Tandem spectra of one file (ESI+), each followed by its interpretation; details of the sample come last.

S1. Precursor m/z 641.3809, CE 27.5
641.381(1.00)[C39H54NaO6+ (precursor)] 623.285(0.25) 187.037(0.13)[C9H8NaO3+]
591.260(0.07) 95.086(0.04)[C7H11+] 93.070(0.04)[C7H9+]
81.070(0.04)[C6H9+] 109.102(0.03)[C8H13+] 67.055(0.03)[C5H7+]
407.221(0.03) 107.086(0.03)[C8H11+] 609.267(0.03)
549.252(0.03) 434.240(0.02)
Interpretation: Ion formula probably C39H54NaO6+.

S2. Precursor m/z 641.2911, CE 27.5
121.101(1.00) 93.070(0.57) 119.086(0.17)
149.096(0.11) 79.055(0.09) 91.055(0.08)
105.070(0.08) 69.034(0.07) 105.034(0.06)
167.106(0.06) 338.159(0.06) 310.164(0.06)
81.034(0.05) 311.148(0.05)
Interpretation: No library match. Ranked ion formulas (unconfirmed): C30H45N2O13+ 0.37. Fragments with one fitting formula: 149.096 C10H13O+, 121.101 C9H13+, 119.086 C9H11+, 105.070 C8H9+, 93.070 C7H9+, 91.055 C7H7+, 81.034 C5H5O+, 79.055 C6H7+, 69.034 C4H5O+.

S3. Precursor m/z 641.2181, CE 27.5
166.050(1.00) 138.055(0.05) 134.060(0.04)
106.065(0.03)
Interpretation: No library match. Ranked ion formulas (unconfirmed): C28H37N2O15+ 0.69. Under C28H37N2O15+: main product ions: 166.050 C8H8NO3+, 138.055 C7H8NO2+.

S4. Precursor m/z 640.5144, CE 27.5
81.070(1.00)[C6H9+] 313.273(0.81)[C19H37O3+] 67.055(0.80)[C5H7+]
57.071(0.75)[C4H9+] 79.055(0.66)[C6H7+] 95.086(0.63)[C7H11+]
91.055(0.62)[C7H7+] 93.070(0.62)[C7H9+] 507.404(0.58)[C31H55O5+]
71.086(0.52)[C5H11+] 105.070(0.47)[C8H9+] 69.071(0.44)[C5H9+]
119.086(0.37)[C9H11+] 55.055(0.34)[C4H7+]
Interpretation: Likely formula C37H66O7 ([M+NH4]+, ion C37H70NO7+).

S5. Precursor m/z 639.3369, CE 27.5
81.034(1.00)[C5H5O+] 91.055(0.34)[C7H7+] 193.122(0.34)[C12H17O2+]
211.132(0.33)[C12H19O3+] 79.055(0.33)[C6H7+] 81.070(0.33)[C6H9+]
95.049(0.31)[C6H7O+] 639.337(0.28)[C33H51O12+ (precursor)] 67.055(0.26)[C5H7+]
105.070(0.26)[C8H9+] 85.029(0.25)[C4H5O2+] 55.055(0.25)[C4H7+]
119.086(0.22)[C9H11+] 83.050(0.21)[C5H7O+]
Interpretation: Ion formula probably C33H51O12+.

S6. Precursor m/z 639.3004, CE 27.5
109.101(1.00)[C8H13+] 211.169(0.90)[C13H23O2+] 135.117(0.78)[C10H15+]
105.034(0.77)[C7H5O+] 95.086(0.37)[C7H11+] 175.148(0.36)[C13H19+]
193.158(0.36)[C13H21O+] 119.086(0.27)[C9H11+] 81.070(0.25)[C6H9+]
107.086(0.24)[C8H11+] 133.101(0.23)[C10H13+] 67.055(0.19)[C5H7+]
137.096(0.19)[C9H13O+] 121.101(0.17)[C9H13+]
Interpretation: Ion formula probably C32H47O13+.

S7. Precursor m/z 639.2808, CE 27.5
639.280(1.00)[C36H39N4O7+ (precursor)] 565.244(0.66)[C33H33N4O5+] 465.227(0.57)
503.242(0.33)[C31H35O6+] 521.255(0.21) 580.263(0.13)
92.087(0.11) 405.206(0.10)[C26H29O4+] 607.252(0.10)
420.232(0.08)[C30H30NO+] 92.093(0.08) 479.243(0.05)[C29H35O6+]
433.200(0.05) 406.216(0.04)
Interpretation: Ion formula probably C36H39N4O7+.

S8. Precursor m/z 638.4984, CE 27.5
291.195(1.00) 603.462(0.68)[C37H63O6+] 313.273(0.66)[C19H37O3+]
365.232(0.52)[C21H33O5+] 57.071(0.51)[C4H9+] 69.071(0.47)[C5H9+]
55.055(0.44)[C4H7+] 67.055(0.42)[C5H7+] 81.070(0.42)[C6H9+]
79.055(0.32)[C6H7+] 95.086(0.32)[C7H11+] 71.086(0.32)[C5H11+]
105.070(0.27)[C8H9+] 57.034(0.25)[C3H5O+]
Interpretation: The ion is C37H68NO7+.

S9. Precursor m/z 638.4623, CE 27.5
423.361(1.00) 95.086(0.86)[C7H11+] 119.086(0.70)[C9H11+]
109.101(0.68)[C8H13+] 107.086(0.61)[C8H11+] 81.070(0.53)[C6H9+]
105.070(0.51)[C8H9+] 69.071(0.49)[C5H9+] 147.117(0.45)[C11H15+]
189.163(0.44)[C14H21+] 303.232(0.44)[C20H31O2+] 121.101(0.44)[C9H13+]
133.101(0.43)[C10H13+] 145.101(0.41)[C11H13+]
Interpretation: Ion formula probably C36H64NO8+.
Ranked candidates for C36H60O8 [M+NH4]+: Balsaminoside C, CC(C)=CC(O)CC(C)C1CCC2(C)C3C(OC4OC(CO)C(O)C(O)C4O)C=C4C(CCC(O)C4(C)C)C3(C)CCC12C, p=0.12; something else, p=0.88

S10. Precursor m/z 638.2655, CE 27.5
69.034(1.00)[C4H5O+] 97.029(0.89)[C5H5O2+] 85.029(0.83)[C4H5O2+]
115.039(0.75)[C5H7O3+] 133.049(0.66)[C5H9O4+] 87.045(0.57)[C4H7O2+]
57.034(0.33)[C3H5O+] 105.034(0.22)[C7H5O+] 145.050(0.14)[C6H9O4+]
127.039(0.10)[C6H7O3+] 81.034(0.09)[C5H5O+] 259.080(0.08)
163.039(0.08)[C9H7O3+] 295.101(0.07)
Interpretation: [M+NH4]+ of C27H40O16; a weak lead is C=CCc1ccc(OC2OC(COC3OCC(O)C(O)C3O)C(O)C(O)C2OC2OC(CO)C(O)C(O)C2O)c(OC)c1 or something close to it.
Ranked candidates for C27H40O16 [M+NH4]+: C=CCc1ccc(OC2OC(COC3OCC(O)C(O)C3O)C(O)C(O)C2OC2OC(CO)C(O)C(O)C2O)c(OC)c1, p=0.23; something else, p=0.77

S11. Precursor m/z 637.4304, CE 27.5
95.086(1.00)[C7H11+] 215.179(0.74)[C16H23+] 81.070(0.69)[C6H9+]
107.086(0.60)[C8H11+] 213.163(0.58)[C16H21+] 119.086(0.50)[C9H11+]
121.101(0.48)[C9H13+] 109.101(0.41)[C8H13+] 93.070(0.40)[C7H9+]
177.163(0.37)[C13H21+] 133.101(0.35)[C10H13+] 135.117(0.30)[C10H15+]
409.346(0.29)[C29H45O+] 105.070(0.28)[C8H9+]
Interpretation: Likely formula C36H60O9 ([M+H]+, ion C36H61O9+).

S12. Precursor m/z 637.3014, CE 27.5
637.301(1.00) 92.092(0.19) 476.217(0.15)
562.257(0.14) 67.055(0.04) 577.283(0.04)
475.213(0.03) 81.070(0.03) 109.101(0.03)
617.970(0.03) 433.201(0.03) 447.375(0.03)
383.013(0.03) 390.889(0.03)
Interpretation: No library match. No confident formula. Fragments with one fitting formula: 109.101 C8H13+, 81.070 C6H9+, 67.055 C5H7+.

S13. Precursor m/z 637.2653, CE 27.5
637.265(1.00)[C36H37N4O7+ (precursor)] 577.242(0.31) 491.209(0.13)[C30H27N4O3+]
490.200(0.10) 81.070(0.08)[C6H9+] 95.086(0.08)[C7H11+]
445.200(0.05)[C26H27N3O4+•] 446.207(0.05)[C26H28N3O4+] 503.209(0.04)[C31H27N4O3+]
119.086(0.04)[C9H11+] 93.070(0.04)[C7H9+] 419.223(0.03)
533.258(0.03)[C35H35NO4+•] 403.193(0.03)[C27H23N4+]
Interpretation: Likely formula C36H36N4O7 ([M+H]+, ion C36H37N4O7+). Likely class: Tetrapyrroles and derivatives.

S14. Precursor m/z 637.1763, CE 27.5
81.034(1.00)[C5H5O+] 127.039(0.97)[C6H7O3+] 85.029(0.96)[C4H5O2+]
109.029(0.94)[C6H5O2+] 287.055(0.93)[C15H11O6+] 69.034(0.79)[C4H5O+]
187.060(0.50)[C8H11O5+] 83.050(0.43)[C5H7O+] 97.029(0.39)[C5H5O2+]
205.071(0.36)[C8H13O6+] 99.044(0.24)[C5H7O2+] 111.044(0.21)[C6H7O2+]
169.049(0.19)[C8H9O4+] 53.039(0.15)[C4H5+]
Interpretation: [M+H]+ of C29H32O16; a weak lead is CC(=O)OC1C(O)C(Oc2c(-c3ccc(O)cc3)oc3cc(O)cc(O)c3c2=O)OC(C)C1OC1OC(CO)C(O)C(O)C1O or something close to it.

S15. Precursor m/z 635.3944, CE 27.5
147.044(1.00)[C9H7O2+] 107.049(0.83)[C7H7O+] 119.086(0.73)[C9H11+]
95.086(0.61)[C7H11+] 123.044(0.52)[C7H7O2+] 107.086(0.49)[C8H11+]
133.101(0.46)[C10H13+] 145.101(0.41)[C11H13+] 187.148(0.41)[C14H19+]
121.101(0.40)[C9H13+] 105.070(0.36)[C8H9+] 119.049(0.35)[C8H7O+]
93.070(0.34)[C7H9+] 617.383(0.34)[C39H53O6+]
Interpretation: [M+H]+ of C39H54O7; a weak lead is 3-O-Coumaroylarjunolic acid, CC1(C)CCC2(C(=O)O)CCC3(C)C(=CCC4C5(C)CC(O)C(OC(=O)C=Cc6ccc(O)cc6)C(C)(CO)C5CCC43C)C2C1 or something close to it.
Ranked candidates for C39H54O7 [M+H]+: 3-O-trans-p-coumaroyltormentic acid, CC1CCC2(C(=O)O)CCC3(C)C(=CCC4C5(C)CC(O)C(OC(=O)C=Cc6ccc(O)cc6)C(C)(C)C5CCC43C)C2C1(C)O, p=0.17; 3-O-Coumaroylarjunolic acid, CC1(C)CCC2(C(=O)O)CCC3(C)C(=CCC4C5(C)CC(O)C(OC(=O)C=Cc6ccc(O)cc6)C(C)(CO)C5CCC43C)C2C1, p=0.04; CC1(C)CCC2(C(=O)O)CCC3(C)C(=CCC4C5(C)CC(O)C(O)C(C)(COC(=O)C=Cc6ccc(O)cc6)C5CCC43C)C2C1, p=0.04; 3-O-Coumaroylasiatic acid, CC1CCC2(C(=O)O)CCC3(C)C(=CCC4C5(C)CC(O)C(OC(=O)C=Cc6ccc(O)cc6)C(C)(CO)C5CCC43C)C2C1C, p=0.03; something else, p=0.72

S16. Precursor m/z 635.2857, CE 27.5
635.285(1.00)[C37H39N4O6+ (precursor)] 575.266(0.26)[C35H35N4O4+] 92.092(0.15)
431.183(0.05) 418.215(0.05) 445.202(0.05)
461.233(0.04) 417.204(0.04)[C25H27N3O3+•] 81.071(0.03)[C6H9+]
377.668(0.03)
Interpretation: Ion formula probably C37H39N4O6+.
Ranked candidates for C37H38N4O6 [M+H]+: C=Cc1c(C)c2cc3[nH]c(cc4nc(c(CC(=O)OC)c5nc(cc1[nH]2)C(C)=C5C(=O)OC)C(CCC(=O)OC)=C4C)c(C)c3C=C, p=0.20; something else, p=0.80

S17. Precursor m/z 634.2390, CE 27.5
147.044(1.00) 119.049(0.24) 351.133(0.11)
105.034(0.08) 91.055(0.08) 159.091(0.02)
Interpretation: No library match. Ranked ion formulas (unconfirmed): C33H36N3O10+ 0.18. Fragments with one fitting formula: 91.055 C7H7+.

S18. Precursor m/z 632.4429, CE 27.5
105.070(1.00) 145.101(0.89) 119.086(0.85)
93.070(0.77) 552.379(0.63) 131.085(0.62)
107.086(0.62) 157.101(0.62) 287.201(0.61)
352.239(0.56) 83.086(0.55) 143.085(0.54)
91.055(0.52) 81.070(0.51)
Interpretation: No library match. Ranked ion formulas (unconfirmed): C37H63NO5P+ 0.15. Fragments with one fitting formula: 157.101 C12H13+, 145.101 C11H13+, 143.085 C11H11+, 131.085 C10H11+, 119.086 C9H11+, 107.086 C8H11+, 105.070 C8H9+, 93.070 C7H9+, 91.055 C7H7+, 83.086 C6H11+, 81.070 C6H9+.

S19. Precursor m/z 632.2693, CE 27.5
191.070(1.00)[C11H11O3+] 181.049(0.80)[C9H9O4+] 167.070(0.76)[C9H11O3+]
131.049(0.34)[C9H7O+] 137.059(0.32)[C8H9O2+] 163.075(0.31)[C10H11O2+]
209.080(0.28)[C11H13O4+] 103.054(0.24)[C8H7+] 105.034(0.24)[C7H5O+]
151.039(0.24)[C8H7O3+] 149.060(0.18)[C9H9O2+] 263.091(0.18)[C14H15O5+]
161.060(0.16)[C10H9O2+] 147.044(0.15)[C9H7O2+]
Interpretation: [M+NH4]+ of C32H38O12; a weak lead is buddlenol C, COc1cc(C(O)C(CO)Oc2c(OC)cc(C3OCC4C(c5cc(OC)c(O)c(OC)c5)OCC34)cc2OC)ccc1O or something close to it. Likely class: Furanoid lignans.

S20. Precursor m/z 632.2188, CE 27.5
147.044(1.00)[C9H7O2+] 169.049(0.20)[C8H9O4+] 119.049(0.18)[C8H7O+]
315.086(0.11)[C17H15O6+] 105.034(0.09)[C7H5O+] 109.029(0.08)[C6H5O2+]
81.034(0.07)[C5H5O+] 91.055(0.06)[C7H7+] 127.039(0.05)[C6H7O3+]
99.044(0.05)[C5H7O2+] 435.127(0.05) 273.075(0.04)
93.070(0.03) 81.070(0.03)
Interpretation: [M+NH4]+ of C27H34O16; a weak lead is CC(=O)OCC1OC(OC2(CO)OC(CO)C(OC(C)=O)C2OC(=O)C=Cc2ccc(O)cc2)C(O)C(O)C1OC(C)=O or something close to it.
Ranked candidates for C27H34O16 [M+NH4]+: CC(=O)OCC1OC(OC2(CO)OC(CO)C(OC(C)=O)C2OC(=O)C=Cc2ccc(O)cc2)C(O)C(O)C1OC(C)=O, p=0.15; CC(=O)OCC1OC(OC2(CO)OC(CO)C(OC(C)=O)C2OC(=O)C=Cc2ccc(O)cc2)C(OC(C)=O)C(O)C1O, p=0.12; CC(=O)OC1C(OC2(CO)OC(CO)C(OC(C)=O)C2OC(=O)C=Cc2ccc(O)cc2)OC(CO)C(O)C1OC(C)=O, p=0.04; something else, p=0.69

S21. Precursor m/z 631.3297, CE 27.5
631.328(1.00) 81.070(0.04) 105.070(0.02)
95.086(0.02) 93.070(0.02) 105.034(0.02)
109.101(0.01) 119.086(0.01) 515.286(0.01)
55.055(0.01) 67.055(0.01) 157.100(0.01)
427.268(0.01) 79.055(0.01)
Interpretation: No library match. No confident formula. Fragments with one fitting formula: 119.086 C9H11+, 109.101 C8H13+, 105.070 C8H9+, 93.070 C7H9+, 81.070 C6H9+, 79.055 C6H7+, 67.055 C5H7+, 55.055 C4H7+.

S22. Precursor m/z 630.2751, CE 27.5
105.034(1.00)[C7H5O+] 137.096(0.60)[C9H13O+] 329.159(0.56)[C16H25O7+]
109.101(0.32)[C8H13+] 165.091(0.27)[C10H13O2+] 81.034(0.21)[C5H5O+]
69.034(0.20)[C4H5O+] 111.044(0.15)[C6H7O2+] 85.029(0.13)[C4H5O2+]
67.055(0.11)[C5H7+] 267.086(0.11)[C13H15O6+] 83.050(0.10)[C5H7O+]
129.055(0.10)[C6H9O3+] 249.075(0.10)[C13H13O5+]
Interpretation: Ion formula probably C29H44NO14+.

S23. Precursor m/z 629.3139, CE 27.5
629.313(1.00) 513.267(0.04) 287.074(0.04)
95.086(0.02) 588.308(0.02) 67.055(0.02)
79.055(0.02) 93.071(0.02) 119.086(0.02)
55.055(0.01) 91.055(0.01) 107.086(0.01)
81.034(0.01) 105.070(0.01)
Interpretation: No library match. No confident formula. Fragments with one fitting formula: 119.086 C9H11+, 107.086 C8H11+, 105.070 C8H9+, 95.086 C7H11+, 91.055 C7H7+, 81.034 C5H5O+, 79.055 C6H7+, 67.055 C5H7+.

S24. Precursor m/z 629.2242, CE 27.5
569.202(1.00)[C31H29N4O7+] 629.221(0.63)[C33H33N4O9+ (precursor)] 441.192(0.40)
541.207(0.32)[C30H29N4O6+] 467.172(0.29)[C27H23N4O4+] 597.197(0.23)[C32H29N4O8+]
439.135(0.23)[C31H19O3+] 453.154(0.21) 468.178(0.19)[C24H26N3O7+]
425.162(0.19)[C25H21N4O3+] 481.146(0.15) 496.171(0.12)[C25H26N3O8+]
469.187(0.12) 426.168(0.11)
Interpretation: Ion formula probably C33H33N4O9+.

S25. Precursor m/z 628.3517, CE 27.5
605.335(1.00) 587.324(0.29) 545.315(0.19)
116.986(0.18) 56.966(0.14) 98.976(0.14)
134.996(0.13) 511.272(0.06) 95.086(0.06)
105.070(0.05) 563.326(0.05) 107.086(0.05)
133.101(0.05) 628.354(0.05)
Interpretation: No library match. No confident formula. Fragments with one fitting formula: 105.070 C8H9+, 95.086 C7H11+.

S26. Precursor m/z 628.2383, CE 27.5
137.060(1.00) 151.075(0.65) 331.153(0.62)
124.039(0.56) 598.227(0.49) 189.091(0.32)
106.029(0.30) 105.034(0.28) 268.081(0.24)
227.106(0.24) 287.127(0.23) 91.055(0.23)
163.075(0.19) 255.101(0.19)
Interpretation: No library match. Ranked ion formulas (unconfirmed): C32H38NO12+ 0.52. Under C32H38NO12+: fragments: 598.227 C31H36NO11+, 331.153 C19H23O5+, 268.081 C12H14NO6+, 255.101 C16H15O3+, 227.106 C15H15O2+, 189.091 C12H13O2+, 163.075 C10H11O2+, 151.075 C9H11O2+, 137.060 C8H9O2+, 124.039 C6H6NO2+, 106.029 C6H4NO+, 105.034 C7H5O+, 91.055 C7H7+. Losses from the precursor: CH2O to 598.227.

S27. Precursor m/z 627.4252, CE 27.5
97.029(1.00)[C5H5O2+] 119.086(0.89)[C9H11+] 95.086(0.71)[C7H11+]
81.070(0.61)[C6H9+] 189.163(0.59)[C14H21+] 109.101(0.58)[C8H13+]
105.070(0.57)[C8H9+] 107.086(0.55)[C8H11+] 85.029(0.53)[C4H5O2+]
405.351(0.53)[C30H45+] 69.034(0.50)[C4H5O+] 627.425(0.46)[C38H59O7+ (precursor)]
145.101(0.46)[C11H13+] 133.101(0.44)[C10H13+]
Interpretation: Ion formula probably C38H59O7+.

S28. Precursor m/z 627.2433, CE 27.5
105.034(1.00)[C7H5O+] 167.070(0.48)[C9H11O3+] 219.101(0.25)[C13H15O3+]
123.044(0.15)[C7H7O2+] 189.090(0.15)[C12H13O2+] 209.080(0.13)[C11H13O4+]
79.055(0.13)[C6H7+] 81.034(0.13)[C5H5O+] 85.029(0.13)[C4H5O2+]
181.049(0.12)[C9H9O4+] 149.060(0.12)[C9H9O2+] 95.049(0.11)[C6H7O+]
69.034(0.11)[C4H5O+] 181.085(0.10)[C10H13O3+]
Interpretation: Ion formula probably C33H39O12+.

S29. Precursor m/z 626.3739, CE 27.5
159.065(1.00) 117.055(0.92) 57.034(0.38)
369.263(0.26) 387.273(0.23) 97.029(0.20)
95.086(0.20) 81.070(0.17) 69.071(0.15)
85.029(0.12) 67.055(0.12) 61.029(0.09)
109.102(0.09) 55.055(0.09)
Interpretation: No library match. No confident formula. Fragments with one fitting formula: 117.055 C5H9O3+, 109.102 C8H13+, 97.029 C5H5O2+, 95.086 C7H11+, 85.029 C4H5O2+, 81.070 C6H9+, 69.071 C5H9+, 67.055 C5H7+, 61.029 C2H5O2+.

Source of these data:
Species named by the depositors: Prunus persica
MS platform: Q Exactive
Dataset: Reference metabolome of Prunus persica, several tissues, redundant spectra removed
